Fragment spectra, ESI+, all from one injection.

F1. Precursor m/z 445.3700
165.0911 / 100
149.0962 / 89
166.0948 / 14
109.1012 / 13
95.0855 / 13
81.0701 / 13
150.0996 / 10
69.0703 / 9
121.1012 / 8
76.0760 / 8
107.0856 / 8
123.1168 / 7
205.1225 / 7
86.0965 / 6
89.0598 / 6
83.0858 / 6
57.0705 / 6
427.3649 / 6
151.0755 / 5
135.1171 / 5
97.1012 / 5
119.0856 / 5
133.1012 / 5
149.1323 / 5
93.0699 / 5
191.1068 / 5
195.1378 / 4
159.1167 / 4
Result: Ion C29H49O3+, likely [M+H]+ of C29H48O3; structure open. Class: Prenol lipids. Estimated probability 0.78. It comes off at 328 s.
Chance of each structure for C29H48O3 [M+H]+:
Cc1c(C)c2c(c(C)c1O)CC(=O)C(C)(CCCC(C)CCCC(C)CCCC(C)C)O2, p=6%
Cc1c(C)c2c(c(C)c1O)CCC(C)(CCCC(C)CCCC(C)CCCC(C)C=O)O2 (in silico), p=3%
Cc1c(C)c2c(c(C)c1O)CCC(C)(C(=O)CCC(C)CCCC(C)CCCC(C)C)O2 (in silico), p=3%
other, p=88%
Fragment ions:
205.1225 C13H17O2+
195.1378 C12H19O2+
191.1068 C12H15O2+
165.0911 C10H13O2+
159.1167 C12H15+
151.0755 C9H11O2+
149.1323 C11H17+
149.0962 C10H13O+
135.1171 C10H15+
133.1012 C10H13+
123.1168 C9H15+
119.0856 C9H11+
109.1012 C8H13+
107.0856 C8H11+
97.1012 C7H13+
95.0855 C7H11+
93.0699 C7H9+
83.0858 C6H11+
81.0701 C6H9+
69.0703 C5H9+
57.0705 C4H9+

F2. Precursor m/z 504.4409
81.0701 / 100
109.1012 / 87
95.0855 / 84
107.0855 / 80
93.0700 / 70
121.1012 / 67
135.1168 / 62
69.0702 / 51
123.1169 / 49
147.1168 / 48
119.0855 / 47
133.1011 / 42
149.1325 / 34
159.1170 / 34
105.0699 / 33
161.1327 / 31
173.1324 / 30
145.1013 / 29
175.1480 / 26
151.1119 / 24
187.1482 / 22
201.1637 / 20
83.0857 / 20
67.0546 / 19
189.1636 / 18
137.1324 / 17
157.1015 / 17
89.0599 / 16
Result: Ion C32H58NO3+, likely [M+NH4]+ of C32H54O3; structure open. Estimated probability 0.80. It comes off at 330 s.
Fragment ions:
201.1637 C15H21+
189.1636 C14H21+
187.1482 C14H19+
175.1480 C13H19+
173.1324 C13H17+
161.1327 C12H17+
159.1170 C12H15+
157.1015 C12H13+
151.1119 C10H15O+
149.1325 C11H17+
147.1168 C11H15+
145.1013 C11H13+
137.1324 C10H17+
135.1168 C10H15+
133.1011 C10H13+
123.1169 C9H15+
119.0855 C9H11+
109.1012 C8H13+
107.0855 C8H11+
105.0699 C8H9+
95.0855 C7H11+
93.0700 C7H9+
83.0857 C6H11+
81.0701 C6H9+
69.0702 C5H9+
67.0546 C5H7+

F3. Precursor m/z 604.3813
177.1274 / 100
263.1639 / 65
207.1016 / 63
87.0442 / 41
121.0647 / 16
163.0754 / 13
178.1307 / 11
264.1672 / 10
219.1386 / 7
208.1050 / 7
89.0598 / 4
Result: [M+NH4]+ of C34H50O8, probably Cc1cc(CCC(=O)OCCOCCOCCOC(=O)CCc2cc(C)c(O)c(C(C)(C)C)c2)cc(C(C)(C)C)c1O. Class: Benzene and substituted derivatives. Estimated probability 0.85. It comes off at 333 s.
Chance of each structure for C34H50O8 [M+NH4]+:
Cc1cc(CCC(=O)OCCOCCOCCOC(=O)CCc2cc(C)c(O)c(C(C)(C)C)c2)cc(C(C)(C)C)c1O, p=85%
other, p=15%
Fragment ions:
263.1639 C16H23O3+
219.1386 C14H19O2+
207.1016 C12H15O3+
177.1274 C12H17O+
163.0754 C10H11O2+
121.0647 C8H9O+
87.0442 C4H7O2+

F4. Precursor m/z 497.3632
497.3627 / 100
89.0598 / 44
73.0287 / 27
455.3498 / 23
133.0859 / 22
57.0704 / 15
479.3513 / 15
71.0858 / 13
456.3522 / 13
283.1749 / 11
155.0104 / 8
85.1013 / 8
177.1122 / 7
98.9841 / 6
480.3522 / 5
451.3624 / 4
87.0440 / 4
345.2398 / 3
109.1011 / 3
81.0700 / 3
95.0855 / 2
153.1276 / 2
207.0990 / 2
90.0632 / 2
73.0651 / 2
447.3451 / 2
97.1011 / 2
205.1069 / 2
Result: Ion formula probably C30H50NaO4+. This scan alone may not settle the call. Estimated probability 0.62. It comes off at 336 s.
Chance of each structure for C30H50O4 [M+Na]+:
CC(C)=CCCC(C)=CC(O)CC(C)=CCCC1(C)C(CCCO)C(=C(C)C=O)CCC1(C)O, p=10%
Isoiridogermanal, CC(C)=CCCC(C)=CCC(O)C(C)=CCCC1(C)C(CCCO)C(=C(C)C=O)CCC1(C)O, p=5%
other, p=85%
Fragment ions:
497.3627 C30H50NaO4+ (precursor)
479.3513 C30H48NaO3+ (H2O lost)
455.3498 C28H48NaO3+ (C2H2O lost)
345.2398 C20H34NaO3+
207.0990 C10H16NaO3+
153.1276 C10H17O+
109.1011 C8H13+
97.1011 C7H13+
95.0855 C7H11+
87.0440 C4H7O2+
85.1013 C6H13+
81.0700 C6H9+
73.0651 C4H9O+
73.0287 C3H5O2+
71.0858 C5H11+
57.0704 C4H9+

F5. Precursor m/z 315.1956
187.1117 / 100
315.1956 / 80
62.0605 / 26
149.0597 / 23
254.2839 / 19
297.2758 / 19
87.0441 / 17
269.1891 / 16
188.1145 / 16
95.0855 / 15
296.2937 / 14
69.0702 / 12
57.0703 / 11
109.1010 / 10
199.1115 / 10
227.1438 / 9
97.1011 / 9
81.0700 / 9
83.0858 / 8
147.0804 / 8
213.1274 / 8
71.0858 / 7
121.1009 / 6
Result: [M+H]+ of C20H26O3; probably CC(C)c1ccc2c(c1)C(=O)CC1C(C)(C(=O)O)CCCC21C or a near isomer. Class: Prenol lipids. Estimated probability 0.83. It comes off at 337 s.
Chance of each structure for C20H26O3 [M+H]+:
CC(C)c1ccc2c(c1)C(=O)CC1C(C)(C(=O)O)CCCC21C, p=39%
CC(C)c1ccc2c(c1)C(=O)CC1C(C)(OC=O)CCCC21C, p=14%
CC(C)c1ccc2c(c1)C(=O)CC1(C)C(C(=O)O)CCCC21C, p=11%
CC(C)c1ccc2c(c1)C(=O)CC1C(C)(C)CCCC21C(=O)O, p=6%
other, p=30%
Fragment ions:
315.1956 C20H27O3+ (precursor)
269.1891 C19H25O+ (CH2O2 lost)
227.1438 C16H19O+ (C4H8O2 lost)
213.1274 C15H17O+
199.1115 C14H15O+
187.1117 C13H15O+
149.0597 C9H9O2+
147.0804 C10H11O+
109.1010 C8H13+
97.1011 C7H13+
95.0855 C7H11+
87.0441 C4H7O2+
83.0858 C6H11+
81.0700 C6H9+
71.0858 C5H11+
69.0702 C5H9+
57.0703 C4H9+

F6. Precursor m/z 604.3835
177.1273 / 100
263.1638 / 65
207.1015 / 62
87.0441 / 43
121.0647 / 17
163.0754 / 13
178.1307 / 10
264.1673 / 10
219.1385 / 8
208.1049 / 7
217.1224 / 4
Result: [M+NH4]+ of C34H50O8, probably Cc1cc(CCC(=O)OCCOCCOCCOC(=O)CCc2cc(C)c(O)c(C(C)(C)C)c2)cc(C(C)(C)C)c1O. Estimated probability 0.85. It comes off at 344 s.
Chance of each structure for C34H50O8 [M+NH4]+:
Cc1cc(CCC(=O)OCCOCCOCCOC(=O)CCc2cc(C)c(O)c(C(C)(C)C)c2)cc(C(C)(C)C)c1O, p=85%
other, p=15%
Fragment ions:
263.1638 C16H23O3+
219.1385 C14H19O2+
217.1224 C14H17O2+
207.1015 C12H15O3+
177.1273 C12H17O+
163.0754 C10H11O2+
121.0647 C8H9O+
87.0441 C4H7O2+

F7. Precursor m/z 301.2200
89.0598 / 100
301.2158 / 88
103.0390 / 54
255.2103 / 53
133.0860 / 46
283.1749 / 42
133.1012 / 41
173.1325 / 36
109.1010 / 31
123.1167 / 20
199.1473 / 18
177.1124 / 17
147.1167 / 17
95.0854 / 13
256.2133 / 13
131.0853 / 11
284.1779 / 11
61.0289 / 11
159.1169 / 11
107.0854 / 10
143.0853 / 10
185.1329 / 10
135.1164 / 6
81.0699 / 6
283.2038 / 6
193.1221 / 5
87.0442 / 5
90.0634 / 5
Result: Low-mass fragments fit 123.1167 C9H15+, 109.1010 C8H13+, 95.0854 C7H11+, 89.0598 C4H9O2+, 87.0442 C4H7O2+, 81.0699 C6H9+, 61.0289 C2H5O2+. It comes off at 345 s.

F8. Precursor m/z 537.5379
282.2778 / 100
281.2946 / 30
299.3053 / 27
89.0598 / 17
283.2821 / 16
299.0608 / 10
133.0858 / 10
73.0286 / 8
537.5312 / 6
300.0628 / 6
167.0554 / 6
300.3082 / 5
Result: [M+H]+ of C34H68N2O2; a weak lead is N-[2-(hexadecanoylamino)ethyl]hexadecanamide, CCCCCCCCCCCCCCCC(=O)NCCNC(=O)CCCCCCCCCCCCCCC or something close to it. Estimated probability 0.68. It comes off at 349 s.
Chance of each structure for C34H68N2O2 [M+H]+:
N-[2-(hexadecanoylamino)ethyl]hexadecanamide, CCCCCCCCCCCCCCCC(=O)NCCNC(=O)CCCCCCCCCCCCCCC, p=68%
2-hexyl-N-[2-(2-hexyldecanoylamino)ethyl]decanamide, CCCCCCCCC(CCCCCC)C(=O)NCCNC(=O)C(CCCCCC)CCCCCCCC, p=5%
other, p=27%
Fragment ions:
537.5312 C34H69N2O2+ (precursor)
299.3053 C18H39N2O+
282.2778 C18H36NO+
281.2946 C18H37N2+
73.0286 C3H5O2+

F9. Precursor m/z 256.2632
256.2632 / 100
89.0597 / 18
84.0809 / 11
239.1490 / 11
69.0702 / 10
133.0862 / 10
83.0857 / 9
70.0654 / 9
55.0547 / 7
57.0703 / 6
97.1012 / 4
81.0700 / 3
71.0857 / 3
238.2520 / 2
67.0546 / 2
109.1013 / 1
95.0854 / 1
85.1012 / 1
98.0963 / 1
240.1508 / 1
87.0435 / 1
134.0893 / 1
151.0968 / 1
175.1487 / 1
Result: Ion C16H34NO+, likely [M+H]+ of C16H33NO; structure open. Estimated probability 0.71. It comes off at 351 s.
Fragment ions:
256.2632 C16H34NO+ (precursor)
238.2520 C16H32N+ (H2O lost)
109.1013 C8H13+
98.0963 C6H12N+
97.1012 C7H13+
95.0854 C7H11+
85.1012 C6H13+
84.0809 C5H10N+
83.0857 C6H11+
81.0700 C6H9+
71.0857 C5H11+
70.0654 C4H8N+
69.0702 C5H9+
67.0546 C5H7+
57.0703 C4H9+
55.0547 C4H7+

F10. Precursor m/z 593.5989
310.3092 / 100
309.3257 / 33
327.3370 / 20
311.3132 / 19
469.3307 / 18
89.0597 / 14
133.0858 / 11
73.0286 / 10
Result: [M+H]+ of C38H76N2O2; probably CCCCCCCCCCCCCCCCCC(=O)NCCNC(=O)CCCCCCCCCCCCCCCCC or a near isomer. Class: Fatty Acyls. Estimated probability 0.73. It comes off at 353 s.
Chance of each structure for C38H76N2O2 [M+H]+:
CCCCCCCCCCCCCCCCCC(=O)NCCNC(=O)CCCCCCCCCCCCCCCCC, p=73%
other, p=27%
Fragment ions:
327.3370 C20H43N2O+
310.3092 C20H40NO+
309.3257 C20H41N2+
73.0286 C3H5O2+

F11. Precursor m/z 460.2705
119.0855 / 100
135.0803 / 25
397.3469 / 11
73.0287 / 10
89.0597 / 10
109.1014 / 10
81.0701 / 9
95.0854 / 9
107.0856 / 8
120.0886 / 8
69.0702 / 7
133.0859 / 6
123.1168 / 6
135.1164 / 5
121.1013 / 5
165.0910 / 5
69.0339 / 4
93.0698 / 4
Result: Ion formula probably C27H34N5O2+. Estimated probability 0.55. It comes off at 354 s.
Chance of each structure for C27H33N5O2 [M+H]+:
CN1CCC(N2CCN(C(=O)C(NC(=O)c3ccc4cc[nH]c4c3)c3ccccc3)CC2)CC1, p=14%
other, p=86%
Fragment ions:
165.0910 C10H13O2+
135.1164 C10H15+
135.0803 C9H11O+
123.1168 C9H15+
119.0855 C9H11+
109.1014 C8H13+
107.0856 C8H11+
95.0854 C7H11+
93.0698 C7H9+
81.0701 C6H9+
73.0287 C3H5O2+
69.0702 C5H9+
69.0339 C4H5O+

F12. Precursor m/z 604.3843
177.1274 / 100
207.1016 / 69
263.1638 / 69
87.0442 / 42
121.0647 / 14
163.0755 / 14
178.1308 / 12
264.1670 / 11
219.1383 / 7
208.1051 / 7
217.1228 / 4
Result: [M+NH4]+ of C34H50O8, probably Cc1cc(CCC(=O)OCCOCCOCCOC(=O)CCc2cc(C)c(O)c(C(C)(C)C)c2)cc(C(C)(C)C)c1O. Class: Benzene and substituted derivatives. Estimated probability 0.85. It comes off at 355 s.
Chance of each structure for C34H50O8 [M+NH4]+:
Cc1cc(CCC(=O)OCCOCCOCCOC(=O)CCc2cc(C)c(O)c(C(C)(C)C)c2)cc(C(C)(C)C)c1O, p=85%
other, p=15%
Fragment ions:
263.1638 C16H23O3+
219.1383 C14H19O2+
217.1228 C14H17O2+
207.1016 C12H15O3+
177.1274 C12H17O+
163.0755 C10H11O2+
121.0647 C8H9O+
87.0442 C4H7O2+

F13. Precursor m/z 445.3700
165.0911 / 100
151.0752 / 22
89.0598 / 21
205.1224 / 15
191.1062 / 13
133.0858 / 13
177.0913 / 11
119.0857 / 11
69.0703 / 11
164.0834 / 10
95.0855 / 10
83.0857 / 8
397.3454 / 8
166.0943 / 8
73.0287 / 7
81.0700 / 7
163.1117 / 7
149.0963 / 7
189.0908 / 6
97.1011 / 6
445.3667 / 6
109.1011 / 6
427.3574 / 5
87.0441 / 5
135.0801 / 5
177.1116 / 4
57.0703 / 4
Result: Ion formula probably C29H49O3+. This scan alone may not settle the call. Estimated probability 0.70. It comes off at 356 s.
Fragment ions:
445.3667 C29H49O3+ (precursor)
427.3574 C29H47O2+ (H2O lost)
397.3454 C28H45O+ (CH4O2 lost)
205.1224 C13H17O2+
191.1062 C12H15O2+
189.0908 C12H13O2+
177.0913 C11H13O2+
165.0911 C10H13O2+
164.0834 C10H12O2+•
163.1117 C11H15O+
151.0752 C9H11O2+
149.0963 C10H13O+
135.0801 C9H11O+
119.0857 C9H11+
109.1011 C8H13+
97.1011 C7H13+
95.0855 C7H11+
87.0441 C4H7O2+
83.0857 C6H11+
81.0700 C6H9+
73.0287 C3H5O2+
69.0703 C5H9+
57.0703 C4H9+

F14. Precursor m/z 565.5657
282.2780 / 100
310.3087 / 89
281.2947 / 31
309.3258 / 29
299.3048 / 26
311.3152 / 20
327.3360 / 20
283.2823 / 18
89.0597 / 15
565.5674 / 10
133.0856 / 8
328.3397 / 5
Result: [M+H]+ of C36H72N2O2; probably N-[2-(hexadecanoylamino)ethyl]octadecanamide, CCCCCCCCCCCCCCCCCC(=O)NCCNC(=O)CCCCCCCCCCCCCCC or a near isomer. Class: Fatty Acyls. Estimated probability 0.73. It comes off at 356 s.
Chance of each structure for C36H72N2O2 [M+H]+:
N-[2-(hexadecanoylamino)ethyl]octadecanamide, CCCCCCCCCCCCCCCCCC(=O)NCCNC(=O)CCCCCCCCCCCCCCC, p=73%
other, p=27%
Fragment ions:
565.5674 C36H73N2O2+ (precursor)
327.3360 C20H43N2O+
310.3087 C20H40NO+
309.3258 C20H41N2+
299.3048 C18H39N2O+
282.2780 C18H36NO+
281.2947 C18H37N2+

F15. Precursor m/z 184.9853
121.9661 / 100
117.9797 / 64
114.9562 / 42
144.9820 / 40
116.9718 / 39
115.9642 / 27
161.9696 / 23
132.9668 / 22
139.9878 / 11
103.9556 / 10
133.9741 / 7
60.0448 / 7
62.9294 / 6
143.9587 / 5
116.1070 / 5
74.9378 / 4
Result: Reads as inorganic or metal-containing ion. Estimated probability 0.80. It comes off at 358 s.

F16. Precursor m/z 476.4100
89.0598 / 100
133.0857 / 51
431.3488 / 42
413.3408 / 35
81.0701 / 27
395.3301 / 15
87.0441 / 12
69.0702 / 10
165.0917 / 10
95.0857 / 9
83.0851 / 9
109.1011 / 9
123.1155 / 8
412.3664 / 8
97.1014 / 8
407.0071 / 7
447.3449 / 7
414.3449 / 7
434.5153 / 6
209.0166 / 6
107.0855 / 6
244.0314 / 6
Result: Ion formula probably C30H54NO3+. This scan alone may not settle the call. Estimated probability 0.86. It comes off at 360 s.
Fragment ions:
413.3408 C28H45O2+ (C2H9NO lost)
395.3301 C28H43O+ (C2H11NO2 lost)
165.0917 C10H13O2+
109.1011 C8H13+
107.0855 C8H11+
97.1014 C7H13+
95.0857 C7H11+
87.0441 C4H7O2+
83.0851 C6H11+
81.0701 C6H9+
69.0702 C5H9+

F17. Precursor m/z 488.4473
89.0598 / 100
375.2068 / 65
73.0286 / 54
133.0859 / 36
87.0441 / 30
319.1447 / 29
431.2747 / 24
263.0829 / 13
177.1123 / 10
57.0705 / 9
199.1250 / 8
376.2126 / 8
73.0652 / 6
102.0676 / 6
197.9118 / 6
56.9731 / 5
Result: Ion C32H58NO2+, likely [M+NH4]+ of C32H54O2; structure open. This scan alone may not settle the call. Estimated probability 0.80. It comes off at 361 s.
Fragment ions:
87.0441 C4H7O2+
73.0652 C4H9O+
73.0286 C3H5O2+
57.0705 C4H9+

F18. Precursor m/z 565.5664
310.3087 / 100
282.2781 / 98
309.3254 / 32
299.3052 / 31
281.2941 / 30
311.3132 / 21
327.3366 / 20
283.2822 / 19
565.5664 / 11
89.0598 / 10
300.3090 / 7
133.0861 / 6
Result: [M+H]+ of C36H72N2O2; probably N-[2-(hexadecanoylamino)ethyl]octadecanamide, CCCCCCCCCCCCCCCCCC(=O)NCCNC(=O)CCCCCCCCCCCCCCC or a near isomer. Class: Fatty Acyls. Estimated probability 0.73. It comes off at 367 s.
Chance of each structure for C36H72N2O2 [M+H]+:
N-[2-(hexadecanoylamino)ethyl]octadecanamide, CCCCCCCCCCCCCCCCCC(=O)NCCNC(=O)CCCCCCCCCCCCCCC, p=73%
other, p=27%
Fragment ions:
565.5664 C36H73N2O2+ (precursor)
327.3366 C20H43N2O+
310.3087 C20H40NO+
309.3254 C20H41N2+
299.3052 C18H39N2O+
282.2781 C18H36NO+
281.2941 C18H37N2+

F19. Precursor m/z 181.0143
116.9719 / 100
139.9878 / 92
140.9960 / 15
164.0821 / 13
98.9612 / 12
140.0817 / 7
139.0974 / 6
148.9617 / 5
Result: Likely nickel adduct ion: NiC6H9N3+. Estimated probability 0.54. It comes off at 367 s.

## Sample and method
Organism: Rattus norvegicus
MS platform: Q Exactive
Preparation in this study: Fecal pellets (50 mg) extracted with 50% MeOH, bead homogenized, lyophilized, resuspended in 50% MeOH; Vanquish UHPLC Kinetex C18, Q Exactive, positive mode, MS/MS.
This injection: material: feces
Project: ONR RatStudy
